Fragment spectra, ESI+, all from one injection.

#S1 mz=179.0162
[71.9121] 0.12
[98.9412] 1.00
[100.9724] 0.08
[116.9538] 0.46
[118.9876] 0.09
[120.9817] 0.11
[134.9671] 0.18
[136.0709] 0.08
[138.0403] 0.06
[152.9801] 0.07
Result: Likely inorganic or metal-containing ion. Estimated probability 0.80. Retention time: 0.2 min.

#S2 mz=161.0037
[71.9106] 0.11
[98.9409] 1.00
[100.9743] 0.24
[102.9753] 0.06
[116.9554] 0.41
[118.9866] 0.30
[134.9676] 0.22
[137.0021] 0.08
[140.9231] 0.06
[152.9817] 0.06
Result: Likely inorganic or metal-containing ion. Estimated probability 0.80. Retention time: 0.2 min.

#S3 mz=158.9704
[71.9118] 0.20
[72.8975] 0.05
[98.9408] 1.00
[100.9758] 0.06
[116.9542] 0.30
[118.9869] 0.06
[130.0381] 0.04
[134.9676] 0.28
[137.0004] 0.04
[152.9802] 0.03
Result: Likely inorganic or metal-containing ion. Estimated probability 0.80. Retention time: 0.2 min.

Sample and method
Acquired on: impact HD
Study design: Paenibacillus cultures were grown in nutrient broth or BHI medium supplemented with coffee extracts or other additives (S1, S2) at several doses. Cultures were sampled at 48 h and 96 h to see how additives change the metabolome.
Sample metadata: run type: pooled QC
Dataset: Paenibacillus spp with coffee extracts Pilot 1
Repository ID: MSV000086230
